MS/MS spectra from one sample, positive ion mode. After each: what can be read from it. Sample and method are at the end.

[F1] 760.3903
445.229 (100, C19H33N4O8+), 211.146 (39), 340.188 (38), 183.150 (34), 516.266 (25, C22H38N5O9+), 446.232 (22), 217.137 (18, C10H21N2OS+), 245.133 (16, C19H17+), 760.390 (16, precursor), 411.225 (12), 316.168 (11), 235.093 (10), 655.345 (10), 217.082 (9), 427.218 (9), 282.182 (8), 169.096 (8), 243.136 (8, C12H15N6+), 341.192 (8), 517.271 (6), 413.224 (5), 656.352 (5), 526.307 (5), 348.175 (5), 212.147 (4), 140.070 (4), 447.234 (4)
Assignment: Likely formula C33H57N7O11S ([M+H]+, ion C33H58N7O11S+). Elutes at 3.9 min.

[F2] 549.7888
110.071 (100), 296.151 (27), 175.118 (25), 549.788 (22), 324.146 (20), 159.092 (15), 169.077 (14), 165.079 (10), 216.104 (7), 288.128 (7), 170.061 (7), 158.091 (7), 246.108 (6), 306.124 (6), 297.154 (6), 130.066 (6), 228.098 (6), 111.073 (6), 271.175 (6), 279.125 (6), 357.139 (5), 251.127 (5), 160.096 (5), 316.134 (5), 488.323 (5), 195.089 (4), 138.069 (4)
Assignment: By mass alone: 159.092 C10H11N2+, 130.066 C9H8N+, 110.071 C5H8N3+. No formula scored well. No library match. Elutes at 3.7 min.

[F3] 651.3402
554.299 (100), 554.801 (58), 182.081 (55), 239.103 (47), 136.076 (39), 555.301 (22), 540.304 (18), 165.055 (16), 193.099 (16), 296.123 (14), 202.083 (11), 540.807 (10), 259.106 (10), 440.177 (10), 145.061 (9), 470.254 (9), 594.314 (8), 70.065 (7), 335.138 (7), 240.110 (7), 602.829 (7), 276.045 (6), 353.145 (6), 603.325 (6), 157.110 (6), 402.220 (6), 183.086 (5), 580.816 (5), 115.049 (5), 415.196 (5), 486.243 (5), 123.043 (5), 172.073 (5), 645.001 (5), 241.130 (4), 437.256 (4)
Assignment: By mass alone: 145.061 C5H9N2O3+, 136.076 C8H10NO+, 70.065 C4H8N+. No formula scored well. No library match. Elutes at 3.8 min.

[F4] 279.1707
120.081 (100, C8H10N+), 86.096 (59, C5H12N+), 166.087 (20, C9H12NO2+), 121.083 (16), 87.099 (5)
Assignment: Tentatively H-Phe-Leu-OH, CC(C)CC(NC(=O)C(N)Cc1ccccc1)C(=O)O or a related isomer (C15H22N2O3, [M+H]+). Elutes at 3.6 min.

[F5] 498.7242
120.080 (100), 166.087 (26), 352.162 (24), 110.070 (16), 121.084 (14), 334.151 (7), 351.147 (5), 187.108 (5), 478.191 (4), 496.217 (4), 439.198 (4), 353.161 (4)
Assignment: By mass alone: 166.087 C9H12NO2+, 120.080 C8H10N+, 110.070 C5H8N3+. No formula scored well. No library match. Elutes at 3.9 min.

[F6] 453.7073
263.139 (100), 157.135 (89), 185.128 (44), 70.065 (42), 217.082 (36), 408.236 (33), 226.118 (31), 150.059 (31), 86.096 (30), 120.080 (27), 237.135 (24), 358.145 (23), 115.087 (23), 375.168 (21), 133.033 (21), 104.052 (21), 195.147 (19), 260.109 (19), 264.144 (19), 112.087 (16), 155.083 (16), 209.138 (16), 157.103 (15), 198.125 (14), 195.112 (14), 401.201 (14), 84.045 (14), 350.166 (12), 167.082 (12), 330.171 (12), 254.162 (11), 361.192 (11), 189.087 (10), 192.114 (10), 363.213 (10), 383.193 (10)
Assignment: By mass alone: 112.087 C5H10N3+, 86.096 C5H12N+, 84.045 C4H6NO+, 70.065 C4H8N+. No formula scored well. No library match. Elutes at 4.0 min.

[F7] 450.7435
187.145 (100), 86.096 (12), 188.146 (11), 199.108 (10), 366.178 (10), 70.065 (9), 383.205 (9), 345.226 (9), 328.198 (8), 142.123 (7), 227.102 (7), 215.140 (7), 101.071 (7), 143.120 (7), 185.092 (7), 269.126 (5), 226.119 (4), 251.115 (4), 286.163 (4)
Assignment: By mass alone: 142.123 C8H16NO+, 101.071 C4H9N2O+, 86.096 C5H12N+, 70.065 C4H8N+. No formula scored well. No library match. Elutes at 3.5 min.

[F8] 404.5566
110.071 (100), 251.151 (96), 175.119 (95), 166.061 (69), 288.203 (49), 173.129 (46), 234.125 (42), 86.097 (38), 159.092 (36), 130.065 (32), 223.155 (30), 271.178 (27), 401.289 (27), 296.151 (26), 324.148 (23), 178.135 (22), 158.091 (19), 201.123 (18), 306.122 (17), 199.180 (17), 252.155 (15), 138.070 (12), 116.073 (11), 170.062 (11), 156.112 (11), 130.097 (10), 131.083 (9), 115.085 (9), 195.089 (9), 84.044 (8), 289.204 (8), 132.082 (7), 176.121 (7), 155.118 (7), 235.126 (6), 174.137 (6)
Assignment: By mass alone: 159.092 C10H11N2+, 156.112 C7H14N3O+, 155.118 C8H15N2O+, 130.097 C5H12N3O+, 130.065 C9H8N+, 110.071 C5H8N3+, 86.097 C5H12N+, 84.044 C4H6NO+. No formula scored well. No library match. Elutes at 4.0 min.

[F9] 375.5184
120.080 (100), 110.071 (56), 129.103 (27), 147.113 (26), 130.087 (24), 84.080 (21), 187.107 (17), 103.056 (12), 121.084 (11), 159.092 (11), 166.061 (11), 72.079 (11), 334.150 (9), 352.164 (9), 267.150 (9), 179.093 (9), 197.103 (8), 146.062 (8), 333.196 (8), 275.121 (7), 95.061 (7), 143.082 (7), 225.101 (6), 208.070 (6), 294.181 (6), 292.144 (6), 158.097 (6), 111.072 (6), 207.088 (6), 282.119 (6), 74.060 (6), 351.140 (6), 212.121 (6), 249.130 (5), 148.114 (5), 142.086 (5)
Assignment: By mass alone: 159.092 C10H11N2+, 147.113 C6H15N2O2+, 143.082 C6H11N2O2+, 130.087 C6H12NO2+, 129.103 C6H13N2O+, 120.080 C8H10N+, 110.071 C5H8N3+, 95.061 C5H7N2+, 84.080 C5H10N+, 74.060 C3H8NO+. No formula scored well. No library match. Elutes at 3.5 min.

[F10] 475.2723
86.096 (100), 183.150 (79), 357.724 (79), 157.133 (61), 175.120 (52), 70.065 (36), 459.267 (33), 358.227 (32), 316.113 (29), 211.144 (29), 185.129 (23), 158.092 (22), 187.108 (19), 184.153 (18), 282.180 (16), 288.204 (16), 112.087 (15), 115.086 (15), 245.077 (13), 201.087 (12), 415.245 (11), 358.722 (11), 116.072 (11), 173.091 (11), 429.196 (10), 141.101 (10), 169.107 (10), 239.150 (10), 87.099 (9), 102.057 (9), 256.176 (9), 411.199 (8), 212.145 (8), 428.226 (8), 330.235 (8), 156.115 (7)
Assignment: By mass alone: 169.107 C7H13N4O+, 158.092 C6H12N3O2+, 157.133 C8H17N2O+, 115.086 C5H11N2O+, 112.087 C5H10N3+, 86.096 C5H12N+, 70.065 C4H8N+. No formula scored well. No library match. Elutes at 3.8 min.

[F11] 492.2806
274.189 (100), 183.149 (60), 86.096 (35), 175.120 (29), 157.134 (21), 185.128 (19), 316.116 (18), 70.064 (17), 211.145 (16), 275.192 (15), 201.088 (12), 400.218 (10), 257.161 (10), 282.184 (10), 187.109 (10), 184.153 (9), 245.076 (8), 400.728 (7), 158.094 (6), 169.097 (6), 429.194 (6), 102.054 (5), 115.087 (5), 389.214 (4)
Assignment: By mass alone: 157.134 C8H17N2O+, 86.096 C5H12N+. No formula scored well. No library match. Elutes at 3.7 min.

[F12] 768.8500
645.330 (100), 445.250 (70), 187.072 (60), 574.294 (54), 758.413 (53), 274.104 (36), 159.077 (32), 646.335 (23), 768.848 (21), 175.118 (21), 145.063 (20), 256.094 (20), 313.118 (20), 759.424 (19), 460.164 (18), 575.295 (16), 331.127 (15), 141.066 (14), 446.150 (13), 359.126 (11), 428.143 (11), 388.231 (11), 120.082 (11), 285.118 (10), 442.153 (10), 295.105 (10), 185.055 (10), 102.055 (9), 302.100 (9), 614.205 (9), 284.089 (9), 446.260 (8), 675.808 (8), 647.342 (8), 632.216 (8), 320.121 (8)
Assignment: By mass alone: 159.077 C6H11N2O3+, 102.055 C4H8NO2+. No formula scored well. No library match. Elutes at 3.8 min.

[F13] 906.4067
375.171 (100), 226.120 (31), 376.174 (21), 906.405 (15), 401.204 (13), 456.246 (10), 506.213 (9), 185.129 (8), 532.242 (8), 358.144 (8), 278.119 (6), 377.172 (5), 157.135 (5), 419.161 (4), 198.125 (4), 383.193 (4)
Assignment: Tentatively CSCCC(NC(=O)C(CCC(N)=O)NC(=O)C1CCCN1C(=O)C(CCSC)NC(=O)C(CC(=O)O)NC(=O)C(NC(=O)C(CC(C)C)NC(=O)C(C)N)C(C)O)C(=O)O or a related isomer (C37H63N9O13S2, [M+H]+). Elutes at 4.0 min.
Structure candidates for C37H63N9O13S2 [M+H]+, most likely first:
CSCCC(NC(=O)C(CCC(N)=O)NC(=O)C1CCCN1C(=O)C(CCSC)NC(=O)C(CC(=O)O)NC(=O)C(NC(=O)C(CC(C)C)NC(=O)C(C)N)C(C)O)C(=O)O (40%)
CSCCC(NC(=O)C(CCC(N)=O)NC(=O)C1CCCN1C(=O)C(CCSC)NC(=O)C(CC(=O)O)NC(=O)C(NC(=O)C(C)NC(=O)C(N)CC(C)C)C(C)O)C(=O)O (in silico) (3%)
other (57%)

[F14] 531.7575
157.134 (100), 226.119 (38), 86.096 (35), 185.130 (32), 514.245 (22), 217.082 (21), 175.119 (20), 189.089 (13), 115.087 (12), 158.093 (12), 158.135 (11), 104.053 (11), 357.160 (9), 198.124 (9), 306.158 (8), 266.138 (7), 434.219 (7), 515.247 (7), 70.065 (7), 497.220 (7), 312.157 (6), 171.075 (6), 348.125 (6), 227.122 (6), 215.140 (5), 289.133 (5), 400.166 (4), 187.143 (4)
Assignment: By mass alone: 157.134 C8H17N2O+, 115.087 C5H11N2O+, 86.096 C5H12N+, 70.065 C4H8N+. No formula scored well. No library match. Elutes at 3.7 min.

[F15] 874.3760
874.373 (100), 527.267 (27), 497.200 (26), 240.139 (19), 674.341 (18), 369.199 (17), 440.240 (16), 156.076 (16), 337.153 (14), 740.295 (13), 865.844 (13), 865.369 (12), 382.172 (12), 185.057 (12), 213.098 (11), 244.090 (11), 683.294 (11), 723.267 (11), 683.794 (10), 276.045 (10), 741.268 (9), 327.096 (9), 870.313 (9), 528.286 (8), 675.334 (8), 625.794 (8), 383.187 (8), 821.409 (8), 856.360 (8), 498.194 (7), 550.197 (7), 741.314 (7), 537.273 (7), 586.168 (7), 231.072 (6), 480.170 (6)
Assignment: Precursor loses H2O to 856.360. By mass alone: 156.076 C6H10N3O2+. No formula scored well. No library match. Elutes at 3.9 min.

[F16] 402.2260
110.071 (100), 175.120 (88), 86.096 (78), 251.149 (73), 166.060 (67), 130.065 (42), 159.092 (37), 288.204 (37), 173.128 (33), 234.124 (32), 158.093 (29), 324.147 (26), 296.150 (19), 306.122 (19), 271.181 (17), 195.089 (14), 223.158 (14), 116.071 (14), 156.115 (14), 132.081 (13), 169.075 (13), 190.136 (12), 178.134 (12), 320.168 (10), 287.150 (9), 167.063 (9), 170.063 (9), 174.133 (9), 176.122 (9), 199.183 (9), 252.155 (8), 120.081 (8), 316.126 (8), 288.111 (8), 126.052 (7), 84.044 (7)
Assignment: By mass alone: 166.060 C7H8N3O2+, 159.092 C10H11N2+, 132.081 C9H10N+, 130.065 C9H8N+, 120.081 C8H10N+, 110.071 C5H8N3+, 86.096 C5H12N+, 84.044 C4H6NO+. No formula scored well. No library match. Elutes at 4.0 min.

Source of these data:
Organism: Homo sapiens
MS platform: maXis
Mdd onset: After HIV
Material: blood plasma
Clinical group: HIV+, Current MDD
Project: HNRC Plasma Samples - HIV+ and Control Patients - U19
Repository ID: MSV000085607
